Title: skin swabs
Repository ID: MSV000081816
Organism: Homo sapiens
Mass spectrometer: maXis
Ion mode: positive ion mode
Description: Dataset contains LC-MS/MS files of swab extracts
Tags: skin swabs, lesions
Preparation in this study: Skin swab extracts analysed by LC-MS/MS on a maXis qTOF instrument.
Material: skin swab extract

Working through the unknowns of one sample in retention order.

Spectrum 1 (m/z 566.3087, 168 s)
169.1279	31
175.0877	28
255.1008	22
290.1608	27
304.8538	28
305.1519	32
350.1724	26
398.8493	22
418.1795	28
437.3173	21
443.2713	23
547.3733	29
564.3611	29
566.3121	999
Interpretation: Ion formula probably C24H49NNaO12+. This ion alone may not settle the call.

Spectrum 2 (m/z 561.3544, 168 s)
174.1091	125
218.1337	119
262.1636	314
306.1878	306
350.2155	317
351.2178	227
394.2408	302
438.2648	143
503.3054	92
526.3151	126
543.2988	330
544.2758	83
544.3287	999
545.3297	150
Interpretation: Ion formula probably C24H53N2O12+.

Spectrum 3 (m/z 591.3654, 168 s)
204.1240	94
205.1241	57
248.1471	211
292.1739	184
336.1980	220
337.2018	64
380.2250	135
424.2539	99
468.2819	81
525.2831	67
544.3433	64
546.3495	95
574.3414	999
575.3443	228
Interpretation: Ion formula probably C26H55O14+. A better scan would help confirm this.

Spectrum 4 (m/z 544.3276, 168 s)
89.0585	369	C4H9O2+
218.1461	219
262.1642	500	C12H24NO5+
306.1926	559	C14H28NO6+
350.2157	999	C16H32NO7+
394.2533	373
395.2450	251	C22H35O6+
438.2593	213
500.3021	219	C22H46NO11+
506.2535	217
530.3091	316
541.2596	474
542.2691	411
544.3292	919	C24H50NO12+ (precursor)
Interpretation: Ion formula probably C24H50NO12+. This ion alone may not settle the call. Estimated probability 0.65.

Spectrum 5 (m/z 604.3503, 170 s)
133.0834	129
155.0693	52	C8H11O3+
174.1098	45
177.1126	44	C8H17O4+
199.0929	38
243.1177	40	C19H15+
283.1825	42
287.1452	31
305.1559	27
350.2163	26	C16H32NO7+
587.3260	604	C26H51O14+
588.3294	215
589.3709	58
604.3519	999	C26H54NO14+ (precursor)
Interpretation: C26H54NO14+; most likely C26H50O14 as [M+NH4]+. No structure assigned. A better scan would help confirm this. Estimated probability 0.82.
Chance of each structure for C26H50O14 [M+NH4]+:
  OCCOCCOCCOCCOCCOC1COC2C(OCCOCCOCCOCCOCCO)COC12 (in silico) (8%)
  O=C(CCCCC(=O)OCCOCCOCCOCCOCCO)OCCOCCOCCOCCOCCO (in silico) (3%)
  something else (89%)

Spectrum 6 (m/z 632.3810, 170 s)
93.0696	36	C7H9+
133.0859	58	C6H13O3+
163.0957	32	C7H15O4+
173.0780	31
174.1068	75
262.1606	53	C19H20N+
350.2090	42
450.5144	30
587.3218	102	C26H51O14+
588.3234	97	C25H50NO14+
588.3636	78	C26H54NO13+
589.3410	29	C26H53O14+
594.6585	32
632.3846	999	C28H58NO14+ (precursor)
Interpretation: Ion formula probably C28H58NO14+. This ion alone may not settle the call. Estimated probability 0.62.

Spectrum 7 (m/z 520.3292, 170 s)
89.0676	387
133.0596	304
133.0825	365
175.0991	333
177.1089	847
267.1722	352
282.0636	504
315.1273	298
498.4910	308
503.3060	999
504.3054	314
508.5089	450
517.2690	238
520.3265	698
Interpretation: Ion formula probably C22H50NO12+. A better scan would help confirm this.

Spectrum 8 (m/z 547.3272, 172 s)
87.0432	88	C4H7O2+
89.0586	110	C4H9O2+
133.0840	602	C6H13O3+
175.0944	43	C8H15O4+
177.1097	272
178.1125	62
221.1324	108	C17H17+
265.1607	67	C19H21O+
309.2052	46
327.1984	58	C14H31O8+
353.2197	71	C16H33O8+
397.2466	83	C18H37O9+
503.3035	55	C22H47O12+
547.3309	999	C24H51O13+ (precursor)
Interpretation: Tentatively dodecaethylene glycol, OCCOCCOCCOCCOCCOCCOCCOCCOCCOCCOCCOCCO (C24H50O13, [M+H]+). A better scan would help confirm this. Estimated probability 0.56.
Chance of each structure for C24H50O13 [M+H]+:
  dodecaethylene glycol, OCCOCCOCCOCCOCCOCCOCCOCCOCCOCCOCCOCCO (56%)
  OCCOCCOCCOCCOCCOCCCCOCCOCCOCCOCCOCCOO (7%)
  COC(COCCOCCOCCOCCOCCOCCOCCOCCOCCOCCO)OC (3%)
  something else (34%)

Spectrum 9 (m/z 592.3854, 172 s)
131.0696	27	C6H11O3+
133.0853	70	C6H13O3+
173.0800	15	C8H13O4+
177.1114	48	C8H17O4+
221.1416	36
262.1588	22	C19H20N+
353.2151	18
438.2848	12
504.3217	11	C25H46NO9+
547.3332	113	C24H51O13+
548.3353	46
549.3246	14
589.3561	20
592.3901	999	C26H58NO13+ (precursor)
Interpretation: Ion formula probably C26H58NO13+. A better scan would help confirm this. Estimated probability 0.81.

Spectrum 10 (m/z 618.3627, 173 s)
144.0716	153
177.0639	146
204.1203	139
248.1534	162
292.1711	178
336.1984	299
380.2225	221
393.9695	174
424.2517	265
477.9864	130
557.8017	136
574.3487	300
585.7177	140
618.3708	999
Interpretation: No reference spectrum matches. Ranked ion formulas (unconfirmed): C34H52NO9+ 0.14; C27H57NO12P+ 0.10.

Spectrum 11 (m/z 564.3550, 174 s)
87.0418	39
89.0584	62	C4H9O2+
133.0839	152	C6H13O3+
177.1124	208	C8H17O4+
221.1363	48	C10H21O5+
222.1326	28	C9H20NO5+
265.1619	31	C12H25O6+
309.1926	32	C14H29O7+
547.3327	598	C24H51O13+
548.3356	140
549.3444	30
561.3109	59
562.3068	33
564.3583	999	C24H54NO13+ (precursor)
Interpretation: [M+NH4]+ of C24H50O13, probably dodecaethylene glycol, OCCOCCOCCOCCOCCOCCOCCOCCOCCOCCOCCOCCO. Likely class: Organooxygen compounds. Estimated probability 0.79.
Chance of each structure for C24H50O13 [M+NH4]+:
  dodecaethylene glycol, OCCOCCOCCOCCOCCOCCOCCOCCOCCOCCOCCOCCO (79%)
  something else (21%)

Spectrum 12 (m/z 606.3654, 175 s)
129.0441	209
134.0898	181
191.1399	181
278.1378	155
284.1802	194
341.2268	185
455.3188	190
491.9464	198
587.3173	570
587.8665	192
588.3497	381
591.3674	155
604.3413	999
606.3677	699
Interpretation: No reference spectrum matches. Formula: undetermined. Neutral losses: H2O to 588.3497.

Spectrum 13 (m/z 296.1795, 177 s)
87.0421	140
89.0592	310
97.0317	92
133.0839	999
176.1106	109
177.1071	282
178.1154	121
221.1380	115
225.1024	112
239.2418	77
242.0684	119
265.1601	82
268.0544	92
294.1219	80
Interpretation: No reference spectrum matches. Formula: undetermined. By mass alone: 89.0592 C4H9O2+, 87.0421 C4H7O2+. Possible markers: 89.0592 (polyethylene glycol unit).

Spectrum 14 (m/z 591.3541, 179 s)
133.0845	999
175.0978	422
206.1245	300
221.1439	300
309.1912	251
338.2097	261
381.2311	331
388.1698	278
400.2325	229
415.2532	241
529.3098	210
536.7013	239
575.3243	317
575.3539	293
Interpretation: Ion formula probably C26H55O14+. A better scan would help confirm this.

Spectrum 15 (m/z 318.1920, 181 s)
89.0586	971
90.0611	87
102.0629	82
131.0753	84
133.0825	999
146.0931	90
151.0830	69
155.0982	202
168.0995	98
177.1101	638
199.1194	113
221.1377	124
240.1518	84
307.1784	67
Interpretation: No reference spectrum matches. Formula: undetermined. By mass alone: 89.0586 C4H9O2+. Possible markers: 89.0586 (polyethylene glycol unit).

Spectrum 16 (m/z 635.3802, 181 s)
89.0584	165	C4H9O2+
133.0840	345	C6H13O3+
175.0991	37
177.1114	145	C8H17O4+
219.1255	40
221.1368	107	C10H21O5+
265.1635	42	C12H25O6+
309.1852	41	C21H25O2+
353.2151	81	C16H33O8+
441.2697	30	C20H41O10+
485.2935	38	C22H45O11+
591.3538	43	C26H55O14+
617.3714	32	C28H57O14+
635.3796	999	C28H59O15+ (precursor)
Interpretation: Tentatively HO-PEG14-OH, OCCOCCOCCOCCOCCOCCOCCOCCOCCOCCOCCOCCOCCOCCO (C28H58O15, [M+H]+). Likely class: Organooxygen compounds. Estimated probability 0.64.
Chance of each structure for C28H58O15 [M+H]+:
  HO-PEG14-OH, OCCOCCOCCOCCOCCOCCOCCOCCOCCOCCOCCOCCOCCOCCO (64%)
  something else (36%)

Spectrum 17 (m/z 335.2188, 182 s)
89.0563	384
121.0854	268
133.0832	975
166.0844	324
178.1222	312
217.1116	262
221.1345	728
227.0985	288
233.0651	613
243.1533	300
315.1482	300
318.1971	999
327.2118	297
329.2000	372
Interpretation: Ion formula probably C20H31O4+. A better scan would help confirm this. Much of the strong signal is not assigned to this ion.

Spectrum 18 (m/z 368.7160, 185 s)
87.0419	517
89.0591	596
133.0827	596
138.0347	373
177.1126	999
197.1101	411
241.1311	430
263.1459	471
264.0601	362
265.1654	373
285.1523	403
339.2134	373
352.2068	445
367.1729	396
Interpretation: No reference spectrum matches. Formula: undetermined. By mass alone: 89.0591 C4H9O2+. Possible markers: 89.0591 (polyethylene glycol unit).

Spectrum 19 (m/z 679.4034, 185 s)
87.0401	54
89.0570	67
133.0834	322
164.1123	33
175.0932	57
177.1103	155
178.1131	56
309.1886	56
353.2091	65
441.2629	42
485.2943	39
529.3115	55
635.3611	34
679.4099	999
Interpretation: Ion formula probably C30H63O16+. A better scan would help confirm this.

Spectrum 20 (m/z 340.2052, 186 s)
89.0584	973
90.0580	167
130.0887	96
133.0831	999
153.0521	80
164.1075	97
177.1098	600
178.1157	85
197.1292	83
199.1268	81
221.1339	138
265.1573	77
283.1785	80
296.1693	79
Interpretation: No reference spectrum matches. Formula: undetermined. By mass alone: 89.0584 C4H9O2+. Possible markers: 89.0584 (polyethylene glycol unit).

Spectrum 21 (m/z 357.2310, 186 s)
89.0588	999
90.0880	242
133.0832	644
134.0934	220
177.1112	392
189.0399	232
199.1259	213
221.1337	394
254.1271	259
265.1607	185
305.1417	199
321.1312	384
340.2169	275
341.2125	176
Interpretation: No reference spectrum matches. Formula: undetermined. By mass alone: 89.0588 C4H9O2+. Possible markers: 89.0588 (polyethylene glycol unit).

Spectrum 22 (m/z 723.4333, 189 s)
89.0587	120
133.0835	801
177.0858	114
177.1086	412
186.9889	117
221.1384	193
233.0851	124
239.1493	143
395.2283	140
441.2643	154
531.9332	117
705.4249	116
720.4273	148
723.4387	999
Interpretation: Ion formula probably C32H67O17+. A better scan would help confirm this.

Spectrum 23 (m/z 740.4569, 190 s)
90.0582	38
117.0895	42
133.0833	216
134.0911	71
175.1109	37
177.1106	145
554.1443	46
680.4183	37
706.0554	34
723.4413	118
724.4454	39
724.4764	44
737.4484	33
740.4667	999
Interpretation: Ion formula probably C32H70NO17+. A better scan would help confirm this.

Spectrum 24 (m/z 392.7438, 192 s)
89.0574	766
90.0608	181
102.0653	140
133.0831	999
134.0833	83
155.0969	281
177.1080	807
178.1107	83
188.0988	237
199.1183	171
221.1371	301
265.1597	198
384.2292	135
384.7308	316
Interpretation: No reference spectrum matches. Formula: undetermined.

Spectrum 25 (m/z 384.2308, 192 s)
87.0414	78
89.0580	865	C4H9O2+
131.0692	91	C6H11O3+
133.0837	999
134.0879	82
155.0972	118
177.1108	620	C8H17O4+
178.1104	78
199.1248	151
219.1237	58	C10H19O5+
221.1367	132	C10H21O5+
243.1452	52
309.1884	52
327.1994	65
Interpretation: Ion formula probably C18H35NNaO6+. This ion alone may not settle the call. Estimated probability 0.58.

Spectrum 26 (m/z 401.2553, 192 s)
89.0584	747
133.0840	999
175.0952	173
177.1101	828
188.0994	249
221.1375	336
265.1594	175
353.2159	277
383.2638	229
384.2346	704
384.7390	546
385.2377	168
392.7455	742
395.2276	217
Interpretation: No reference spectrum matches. Formula: undetermined. By mass alone: 89.0584 C4H9O2+. Possible markers: 89.0584 (polyethylene glycol unit).

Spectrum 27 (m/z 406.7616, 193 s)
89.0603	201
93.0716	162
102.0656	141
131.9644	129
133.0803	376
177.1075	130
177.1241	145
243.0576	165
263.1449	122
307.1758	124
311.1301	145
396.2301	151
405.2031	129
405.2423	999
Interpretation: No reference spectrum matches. Formula: undetermined. By mass alone: 93.0716 C7H9+, 89.0603 C4H9O2+. Possible markers: 89.0603 (polyethylene glycol unit).

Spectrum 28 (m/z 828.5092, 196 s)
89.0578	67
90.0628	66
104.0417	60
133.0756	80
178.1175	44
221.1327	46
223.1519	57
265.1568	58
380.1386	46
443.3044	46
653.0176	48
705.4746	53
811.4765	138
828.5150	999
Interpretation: Ion formula probably C36H78NO19+. A better scan would help confirm this.

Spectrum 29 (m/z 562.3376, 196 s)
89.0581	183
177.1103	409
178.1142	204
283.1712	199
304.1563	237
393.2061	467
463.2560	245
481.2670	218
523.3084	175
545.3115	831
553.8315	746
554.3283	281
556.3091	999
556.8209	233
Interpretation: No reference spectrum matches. Formula: undetermined. Neutral losses: NH3 to 545.3115. By mass alone: 89.0581 C4H9O2+. Possible markers: 89.0581 (polyethylene glycol unit).
